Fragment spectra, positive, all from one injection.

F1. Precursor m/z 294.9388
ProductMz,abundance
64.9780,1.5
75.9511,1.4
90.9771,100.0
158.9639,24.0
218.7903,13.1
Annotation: Likely inorganic or metal-containing ion. Eluted at 7.8 min.

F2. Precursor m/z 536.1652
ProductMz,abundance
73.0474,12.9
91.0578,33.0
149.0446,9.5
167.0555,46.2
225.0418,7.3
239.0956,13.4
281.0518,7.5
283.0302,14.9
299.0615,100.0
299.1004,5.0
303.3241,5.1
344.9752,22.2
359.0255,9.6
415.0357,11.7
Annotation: Likely siloxane background ion. Eluted at 7.9 min.

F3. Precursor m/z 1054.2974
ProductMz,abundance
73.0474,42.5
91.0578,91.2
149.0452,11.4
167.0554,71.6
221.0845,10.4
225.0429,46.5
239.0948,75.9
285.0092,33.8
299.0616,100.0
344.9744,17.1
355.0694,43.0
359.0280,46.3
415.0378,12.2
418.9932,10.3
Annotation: Likely siloxane background ion. Eluted at 7.9 min.

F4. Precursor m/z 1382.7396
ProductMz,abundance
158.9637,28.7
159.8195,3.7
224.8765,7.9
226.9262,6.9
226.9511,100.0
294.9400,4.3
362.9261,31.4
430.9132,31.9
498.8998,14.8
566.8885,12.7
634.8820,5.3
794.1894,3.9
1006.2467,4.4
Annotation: Reads as salt cluster ion (C20O20F30Na11+). Eluted at 7.9 min.

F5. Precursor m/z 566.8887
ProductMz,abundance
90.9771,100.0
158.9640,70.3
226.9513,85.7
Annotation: Likely inorganic or metal-containing ion. Eluted at 7.9 min.

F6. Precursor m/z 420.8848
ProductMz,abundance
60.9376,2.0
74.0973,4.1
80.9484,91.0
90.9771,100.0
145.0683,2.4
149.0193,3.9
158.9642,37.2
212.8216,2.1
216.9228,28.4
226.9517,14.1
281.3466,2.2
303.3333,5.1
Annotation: Likely inorganic or metal-containing ion. Eluted at 7.9 min.

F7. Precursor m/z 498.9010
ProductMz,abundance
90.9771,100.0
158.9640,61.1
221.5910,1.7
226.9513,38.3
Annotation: Reads as salt cluster ion (C7H3O10F6Na6+). Eluted at 8.0 min.

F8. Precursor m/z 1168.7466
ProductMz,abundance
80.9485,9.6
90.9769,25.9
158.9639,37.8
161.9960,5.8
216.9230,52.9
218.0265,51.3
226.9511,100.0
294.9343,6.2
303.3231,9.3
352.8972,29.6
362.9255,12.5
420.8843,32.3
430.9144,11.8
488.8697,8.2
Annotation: Reads as salt cluster ion (C16O16ClF24Na10+). Eluted at 8.0 min.

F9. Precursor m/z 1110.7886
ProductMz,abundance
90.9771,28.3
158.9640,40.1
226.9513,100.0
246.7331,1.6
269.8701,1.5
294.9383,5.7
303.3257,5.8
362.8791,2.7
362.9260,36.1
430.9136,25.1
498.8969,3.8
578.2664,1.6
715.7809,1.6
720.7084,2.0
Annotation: Reads as salt cluster ion (C16H12O28F6Na15+). Eluted at 8.0 min.

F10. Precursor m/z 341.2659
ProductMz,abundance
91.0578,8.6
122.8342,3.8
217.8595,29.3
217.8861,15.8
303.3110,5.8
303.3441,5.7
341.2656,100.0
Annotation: Ion formula C18H38NaO4+; adduct and structure open. Another ion of the same compound would help confirm this. Eluted at 8.0 min.

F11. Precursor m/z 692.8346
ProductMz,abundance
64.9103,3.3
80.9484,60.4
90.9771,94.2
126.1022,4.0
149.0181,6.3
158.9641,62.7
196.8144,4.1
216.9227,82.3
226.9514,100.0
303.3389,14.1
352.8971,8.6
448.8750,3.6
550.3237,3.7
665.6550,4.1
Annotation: Likely inorganic or metal-containing ion. Eluted at 8.0 min.

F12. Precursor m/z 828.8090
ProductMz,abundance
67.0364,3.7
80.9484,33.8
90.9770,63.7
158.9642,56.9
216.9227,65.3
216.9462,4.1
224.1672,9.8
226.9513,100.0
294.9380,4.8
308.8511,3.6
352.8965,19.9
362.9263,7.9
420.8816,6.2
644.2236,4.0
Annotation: Reads as salt cluster ion (C11H11O22ClNa13+). Eluted at 8.0 min.

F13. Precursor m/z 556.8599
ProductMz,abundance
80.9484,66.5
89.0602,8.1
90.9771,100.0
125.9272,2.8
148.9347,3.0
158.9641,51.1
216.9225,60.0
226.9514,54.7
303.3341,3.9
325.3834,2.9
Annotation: Likely inorganic or metal-containing ion. Eluted at 8.0 min.

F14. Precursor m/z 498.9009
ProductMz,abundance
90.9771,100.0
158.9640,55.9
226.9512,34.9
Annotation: Reads as salt cluster ion (C7H3O10F6Na6+). Eluted at 8.1 min.

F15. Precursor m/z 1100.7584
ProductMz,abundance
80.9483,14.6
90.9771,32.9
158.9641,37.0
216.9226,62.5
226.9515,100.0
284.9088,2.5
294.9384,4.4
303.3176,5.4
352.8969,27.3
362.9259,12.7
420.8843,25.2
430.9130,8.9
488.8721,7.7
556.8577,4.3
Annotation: Reads as salt cluster ion (C13H18O32PNa15K+). Eluted at 8.1 min.

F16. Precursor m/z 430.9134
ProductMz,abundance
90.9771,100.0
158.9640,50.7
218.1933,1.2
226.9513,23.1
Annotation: Reads as salt cluster ion (C6H6O12Na7+). Eluted at 8.1 min.

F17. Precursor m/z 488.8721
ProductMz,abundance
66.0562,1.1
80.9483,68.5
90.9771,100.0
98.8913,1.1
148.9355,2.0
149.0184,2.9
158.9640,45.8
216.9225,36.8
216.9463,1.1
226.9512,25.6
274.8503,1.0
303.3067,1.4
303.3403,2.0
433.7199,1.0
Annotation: Likely inorganic or metal-containing ion. Eluted at 8.1 min.

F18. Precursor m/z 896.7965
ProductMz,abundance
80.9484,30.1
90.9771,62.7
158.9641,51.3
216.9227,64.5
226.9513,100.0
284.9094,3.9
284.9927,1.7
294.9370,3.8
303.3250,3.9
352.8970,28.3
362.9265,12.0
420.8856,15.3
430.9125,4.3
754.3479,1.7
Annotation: Reads as salt cluster ion (C12H12O24ClNa14+). Eluted at 8.1 min.

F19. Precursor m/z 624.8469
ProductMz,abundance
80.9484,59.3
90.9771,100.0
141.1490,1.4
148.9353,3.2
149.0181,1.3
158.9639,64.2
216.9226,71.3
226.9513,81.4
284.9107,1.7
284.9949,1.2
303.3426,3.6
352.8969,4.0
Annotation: Likely inorganic or metal-containing ion. Eluted at 8.1 min.

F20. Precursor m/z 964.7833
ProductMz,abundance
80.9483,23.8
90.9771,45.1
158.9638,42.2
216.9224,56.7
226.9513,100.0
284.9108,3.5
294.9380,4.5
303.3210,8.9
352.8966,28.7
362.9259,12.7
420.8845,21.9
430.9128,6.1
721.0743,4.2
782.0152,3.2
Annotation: Reads as salt cluster ion (C13H13O26ClNa15+). Eluted at 8.1 min.

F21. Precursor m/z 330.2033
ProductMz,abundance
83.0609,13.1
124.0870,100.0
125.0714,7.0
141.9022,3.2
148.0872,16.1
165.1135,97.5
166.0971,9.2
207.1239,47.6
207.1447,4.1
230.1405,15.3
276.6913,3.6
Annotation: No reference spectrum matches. Tentative formulas, best first: C16H24N7O+ (score 0.13, explains 88%). By mass alone: 166.0971 C8H12N3O+, 165.1135 C8H13N4+, 125.0714 C6H9N2O+, 124.0870 C6H10N3+, 83.0609 C4H7N2+. Eluted at 8.1 min.

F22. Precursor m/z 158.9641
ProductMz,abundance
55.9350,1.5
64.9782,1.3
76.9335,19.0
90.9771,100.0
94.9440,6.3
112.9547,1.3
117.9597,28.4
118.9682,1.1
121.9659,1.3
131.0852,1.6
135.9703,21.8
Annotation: Likely inorganic or metal-containing ion. Eluted at 8.1 min.

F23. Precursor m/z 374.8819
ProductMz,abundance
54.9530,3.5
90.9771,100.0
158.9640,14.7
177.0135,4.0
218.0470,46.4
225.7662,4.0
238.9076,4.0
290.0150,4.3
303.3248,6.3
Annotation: Likely inorganic or metal-containing ion. Eluted at 8.1 min.

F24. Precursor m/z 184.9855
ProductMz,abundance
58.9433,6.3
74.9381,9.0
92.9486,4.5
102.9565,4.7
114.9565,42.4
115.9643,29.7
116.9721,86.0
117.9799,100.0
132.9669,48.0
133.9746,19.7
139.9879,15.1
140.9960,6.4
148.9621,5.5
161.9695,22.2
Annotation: Likely inorganic or metal-containing ion. Eluted at 8.1 min.

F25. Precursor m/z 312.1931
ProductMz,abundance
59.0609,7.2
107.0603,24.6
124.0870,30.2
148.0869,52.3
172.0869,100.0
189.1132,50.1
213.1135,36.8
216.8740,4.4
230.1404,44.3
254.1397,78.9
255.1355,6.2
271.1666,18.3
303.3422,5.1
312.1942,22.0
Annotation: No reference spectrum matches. Tentative formulas, best first: C16H22N7+ (score 0.25, explains 87%). By mass alone: 148.0869 C8H10N3+, 124.0870 C6H10N3+, 107.0603 C6H7N2+, 59.0609 C2H7N2+. Eluted at 8.1 min.

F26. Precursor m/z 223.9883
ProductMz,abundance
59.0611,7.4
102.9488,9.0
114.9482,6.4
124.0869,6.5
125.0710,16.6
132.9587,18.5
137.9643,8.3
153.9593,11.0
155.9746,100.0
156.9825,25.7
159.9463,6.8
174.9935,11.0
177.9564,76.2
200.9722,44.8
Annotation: Likely inorganic or metal-containing ion. Eluted at 8.1 min.

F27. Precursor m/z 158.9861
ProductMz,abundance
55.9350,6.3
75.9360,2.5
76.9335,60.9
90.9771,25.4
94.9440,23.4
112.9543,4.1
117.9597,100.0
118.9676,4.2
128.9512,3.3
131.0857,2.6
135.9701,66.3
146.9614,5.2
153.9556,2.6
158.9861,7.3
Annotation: Likely inorganic or metal-containing ion. Eluted at 8.2 min.

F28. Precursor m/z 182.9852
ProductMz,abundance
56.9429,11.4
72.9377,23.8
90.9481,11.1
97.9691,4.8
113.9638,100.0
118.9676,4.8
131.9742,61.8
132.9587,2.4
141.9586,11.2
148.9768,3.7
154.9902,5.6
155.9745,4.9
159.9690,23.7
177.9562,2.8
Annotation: Likely inorganic or metal-containing ion. Eluted at 8.2 min.

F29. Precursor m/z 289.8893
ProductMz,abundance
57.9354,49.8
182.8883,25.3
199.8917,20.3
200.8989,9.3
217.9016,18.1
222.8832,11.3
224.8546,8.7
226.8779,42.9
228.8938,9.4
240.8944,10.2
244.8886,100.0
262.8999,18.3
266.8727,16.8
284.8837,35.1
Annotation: Likely inorganic or metal-containing ion. Eluted at 8.2 min.

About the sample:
Species: Escherichia coli
Mass spectrometer: Q Exactive HF
Preparation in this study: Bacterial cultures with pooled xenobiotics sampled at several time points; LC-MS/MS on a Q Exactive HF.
This injection: time: time point 5; method: Q Exactive HF
Data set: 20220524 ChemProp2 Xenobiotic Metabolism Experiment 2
